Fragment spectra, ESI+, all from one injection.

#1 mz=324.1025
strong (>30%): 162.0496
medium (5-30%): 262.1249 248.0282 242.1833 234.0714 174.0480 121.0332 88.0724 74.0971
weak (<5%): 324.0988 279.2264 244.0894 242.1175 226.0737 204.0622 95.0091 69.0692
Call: Neutral losses: C6H10O5 to 162.0496. Fragments with one fitting formula: 74.0971 C4H12N+. Formula: undetermined. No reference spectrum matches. RT = 1739 s

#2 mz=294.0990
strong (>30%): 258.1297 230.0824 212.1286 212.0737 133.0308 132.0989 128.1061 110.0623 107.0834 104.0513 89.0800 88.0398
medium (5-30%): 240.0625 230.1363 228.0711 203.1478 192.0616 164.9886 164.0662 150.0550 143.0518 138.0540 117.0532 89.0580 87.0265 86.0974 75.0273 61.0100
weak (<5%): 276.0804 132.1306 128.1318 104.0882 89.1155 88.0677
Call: Best ion formula, uncertain: C11H20NO6S+. This scan alone may not settle the call. RT = 1740 s

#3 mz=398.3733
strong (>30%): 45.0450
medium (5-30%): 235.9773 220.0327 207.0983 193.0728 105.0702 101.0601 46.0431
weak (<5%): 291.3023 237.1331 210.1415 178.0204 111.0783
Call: Fragments with one fitting formula: 105.0702 C8H9+, 101.0601 C5H9O2+. Formula candidates: C23H48N3O2+ (score 0.25, explains 41%). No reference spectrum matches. RT = 1744 s

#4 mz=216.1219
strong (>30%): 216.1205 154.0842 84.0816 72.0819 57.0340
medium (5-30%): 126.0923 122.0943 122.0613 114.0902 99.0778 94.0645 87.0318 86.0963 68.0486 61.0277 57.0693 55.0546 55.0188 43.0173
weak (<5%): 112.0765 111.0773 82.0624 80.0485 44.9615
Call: Ion formula C10H18NO4+; adduct and structure open. This scan alone may not settle the call. RT = 1762 s.
Peaks:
- 216.1205 C10H18NO4+ (precursor)
- 94.0645 C6H8N+
- 86.0963 C5H12N+
- 84.0816 C5H10N+
- 68.0486 C4H6N+
- 61.0277 C2H5O2+
- 57.0693 C4H9+
- 57.0340 C3H5O+
- 55.0546 C4H7+
- 43.0173 C2H3O+

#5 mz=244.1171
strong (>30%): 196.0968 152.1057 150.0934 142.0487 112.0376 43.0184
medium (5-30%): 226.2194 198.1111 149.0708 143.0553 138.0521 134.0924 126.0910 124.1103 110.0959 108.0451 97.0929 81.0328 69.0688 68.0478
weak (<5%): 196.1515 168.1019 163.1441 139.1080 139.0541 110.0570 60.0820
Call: Ion formula C11H18NO5+; adduct and structure open. This scan alone may not settle the call. RT = 1764 s

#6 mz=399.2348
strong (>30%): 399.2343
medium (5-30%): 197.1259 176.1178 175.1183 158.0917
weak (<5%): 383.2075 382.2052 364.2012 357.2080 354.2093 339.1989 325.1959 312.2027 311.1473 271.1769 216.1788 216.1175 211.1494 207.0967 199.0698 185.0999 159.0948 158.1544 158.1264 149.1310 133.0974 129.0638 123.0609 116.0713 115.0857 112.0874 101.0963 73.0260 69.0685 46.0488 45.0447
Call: C17H31N6O5+; most likely C17H30N6O5 as [M+H]+. No structure assigned. RT = 1766 s.
Peaks:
- 399.2343 C17H31N6O5+ (precursor)
- 325.1959 C14H25N6O3+
- 312.2027 C14H26N5O3+
- 271.1769 C12H23N4O3+
- 207.0967 C7H15N2O5+
- 199.0698 C6H9N5O3+•
- 197.1259 C8H15N5O+•
- 176.1178 C10H14N3+
- 175.1183 C6H15N4O2+
- 158.0917 C6H12N3O2+
- 133.0974 C5H13N2O2+
- 116.0713 C5H10NO2+
- 115.0857 C5H11N2O+
- 112.0874 C5H10N3+
- 101.0963 C6H13O+
Candidates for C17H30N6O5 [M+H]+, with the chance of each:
- CC(C)CC(NC(=O)C1CCC(=O)N1)C(=O)NC(CCCN=C(N)N)C(=O)O, p=0.14
- none of these, p=0.86

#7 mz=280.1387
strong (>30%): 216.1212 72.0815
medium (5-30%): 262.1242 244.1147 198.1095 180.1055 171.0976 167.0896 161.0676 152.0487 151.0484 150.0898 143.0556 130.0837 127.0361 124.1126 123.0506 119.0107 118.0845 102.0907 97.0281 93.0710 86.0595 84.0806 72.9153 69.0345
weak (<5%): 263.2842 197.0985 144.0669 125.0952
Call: Ion formula C11H22NO7+; adduct and structure open. This scan alone may not settle the call. RT = 1787 s

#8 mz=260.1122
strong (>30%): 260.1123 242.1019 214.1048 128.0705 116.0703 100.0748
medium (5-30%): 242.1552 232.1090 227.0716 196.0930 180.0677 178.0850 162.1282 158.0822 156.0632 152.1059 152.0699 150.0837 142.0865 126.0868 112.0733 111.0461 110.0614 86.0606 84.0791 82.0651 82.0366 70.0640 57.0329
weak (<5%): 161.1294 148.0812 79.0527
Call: C11H18NO6+; most likely C11H17NO6 as [M+H]+. No structure assigned. Class: Carboxylic acids and derivatives. RT = 1804 s.
Peaks:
- 260.1123 C11H18NO6+ (precursor)
- 242.1019 C11H16NO5+
- 178.0850 C10H12NO2+
- 152.1059 C9H14NO+
- 152.0699 C8H10NO2+
- 142.0865 C7H12NO2+
- 128.0705 C6H10NO2+
- 116.0703 C5H10NO2+
- 100.0748 C5H10NO+
- 86.0606 C4H8NO+
- 82.0651 C5H8N+
- 57.0329 C3H5O+

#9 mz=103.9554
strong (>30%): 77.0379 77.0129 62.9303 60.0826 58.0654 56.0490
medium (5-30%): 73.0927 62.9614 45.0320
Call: Formula: undetermined. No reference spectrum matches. RT = 1848 s

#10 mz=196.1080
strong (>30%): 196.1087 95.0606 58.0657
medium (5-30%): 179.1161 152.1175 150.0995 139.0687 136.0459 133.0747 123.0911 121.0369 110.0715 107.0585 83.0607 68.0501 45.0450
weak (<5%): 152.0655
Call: Best ion formula, uncertain: C9H14N3O2+. RT = 1866 s.
Peaks:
- 196.1087 C9H14N3O2+ (precursor)
- 152.1175 C8H14N3+
- 123.0911 C7H11N2+
- 110.0715 C5H8N3+
- 95.0606 C5H7N2+
- 83.0607 C4H7N2+
- 68.0501 C4H6N+
- 58.0657 C3H8N+

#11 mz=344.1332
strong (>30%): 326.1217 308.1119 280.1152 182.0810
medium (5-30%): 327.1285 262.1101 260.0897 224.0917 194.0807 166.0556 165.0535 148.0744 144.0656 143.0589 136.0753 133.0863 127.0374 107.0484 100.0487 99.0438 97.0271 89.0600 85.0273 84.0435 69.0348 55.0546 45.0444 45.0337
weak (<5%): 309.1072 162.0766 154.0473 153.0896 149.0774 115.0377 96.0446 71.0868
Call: [M+H]+ of C15H21NO8; probably N-Fructosyl tyrosine, O=C(O)C(Cc1ccc(O)cc1)NCC1(O)OC(CO)C(O)C1O or a near isomer. RT = 1895 s.
Peaks:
- 326.1217 C15H20NO7+
- 308.1119 C15H18NO6+
- 260.0897 C11H16O7+•
- 224.0917 C11H14NO4+
- 194.0807 C10H12NO3+
- 182.0810 C9H12NO3+
- 165.0535 C9H9O3+
- 162.0766 C6H12NO4+
- 144.0656 C6H10NO3+
- 136.0753 C8H10NO+
- 133.0863 C6H13O3+
- 107.0484 C7H7O+
- 99.0438 C5H7O2+
- 96.0446 C5H6NO+
- 89.0600 C4H9O2+
- 85.0273 C4H5O2+
- 84.0435 C4H6NO+
- 55.0546 C4H7+
- 45.0337 C2H5O+
Candidates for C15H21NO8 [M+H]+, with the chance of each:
- N-(1-deoxy-fructopyranos-1-yl)-tyrosine betaine, O=C(O)C(Cc1ccc(O)cc1)NCC1(O)OCC(O)C(O)C1O, p=0.15
- N-Fructosyl tyrosine, O=C(O)C(Cc1ccc(O)cc1)NCC1(O)OC(CO)C(O)C1O, p=0.11
- O=C(O)C(Cc1ccc(O)cc1)NCC(=O)C(O)C(O)C(O)CO, p=0.03
- none of these, p=0.71

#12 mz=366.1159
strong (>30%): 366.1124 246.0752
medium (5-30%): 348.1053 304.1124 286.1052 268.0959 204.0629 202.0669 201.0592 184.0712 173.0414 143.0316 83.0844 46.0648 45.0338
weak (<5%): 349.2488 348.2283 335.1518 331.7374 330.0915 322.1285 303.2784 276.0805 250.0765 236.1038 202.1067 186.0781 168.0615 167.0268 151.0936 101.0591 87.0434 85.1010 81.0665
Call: Neutral losses: H2O to 348.1053, C6H10O5 to 204.0629. Fragments with one fitting formula: 87.0434 C4H7O2+, 85.1010 C6H13+, 46.0648 C2H8N+, 45.0338 C2H5O+. Formula: undetermined. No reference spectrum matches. RT = 1897 s

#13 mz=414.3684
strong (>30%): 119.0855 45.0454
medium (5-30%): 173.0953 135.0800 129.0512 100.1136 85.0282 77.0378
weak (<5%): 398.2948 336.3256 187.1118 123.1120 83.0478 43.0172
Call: Formula candidates: C23H48N3O3+ (score 0.70, explains 78%). If right, neutral C23H47N3O3, [M+H]+. Under C23H48N3O3+: peaks explained: 173.0953 C12H13O+, 135.0800 C9H11O+, 119.0855 C9H11+, 85.0282 C4H5O2+, 77.0378 C6H5+, 43.0172 C2H3O+. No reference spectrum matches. RT = 1913 s

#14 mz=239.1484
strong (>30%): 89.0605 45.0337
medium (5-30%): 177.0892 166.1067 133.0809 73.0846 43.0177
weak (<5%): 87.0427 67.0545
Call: [M+H]+ of C10H22O6; probably pentaethylene glycol, OCCOCCOCCOCCOCCO or a near isomer. Class: Organooxygen compounds. RT = 1931 s.
Peaks:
- 89.0605 C4H9O2+
- 67.0545 C5H7+
- 45.0337 C2H5O+
- 43.0177 C2H3O+
Candidates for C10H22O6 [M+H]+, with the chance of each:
- pentaethylene glycol, OCCOCCOCCOCCOCCO, p=0.37
- none of these, p=0.63

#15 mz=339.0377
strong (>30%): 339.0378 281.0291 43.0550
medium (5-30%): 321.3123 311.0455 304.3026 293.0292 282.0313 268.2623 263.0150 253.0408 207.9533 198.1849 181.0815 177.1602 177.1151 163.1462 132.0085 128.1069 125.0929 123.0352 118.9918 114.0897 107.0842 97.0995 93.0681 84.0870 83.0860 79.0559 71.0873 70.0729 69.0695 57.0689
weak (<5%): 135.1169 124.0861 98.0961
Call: Fragments with one fitting formula: 135.1169 C10H15+, 124.0861 C6H10N3+, 98.0961 C6H12N+, 83.0860 C6H11+, 69.0695 C5H9+, 57.0689 C4H9+, 43.0550 C3H7+. Formula: undetermined. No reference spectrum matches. RT = 1944 s

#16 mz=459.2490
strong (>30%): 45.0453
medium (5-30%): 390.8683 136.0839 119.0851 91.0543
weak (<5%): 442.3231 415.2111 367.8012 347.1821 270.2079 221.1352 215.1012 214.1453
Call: Fragments with one fitting formula: 119.0851 C9H11+, 91.0543 C7H7+. Formula: undetermined. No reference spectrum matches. RT = 1949 s

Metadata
Organism: Homo sapiens
Mass spectrometer: 6545 Q-TOF LC/MS
Study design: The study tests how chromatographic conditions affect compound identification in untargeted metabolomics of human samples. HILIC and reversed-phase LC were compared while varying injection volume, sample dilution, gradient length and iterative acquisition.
Dose: 5 uL injection
Title: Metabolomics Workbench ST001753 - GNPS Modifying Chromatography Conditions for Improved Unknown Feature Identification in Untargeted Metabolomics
Keywords: GNPS
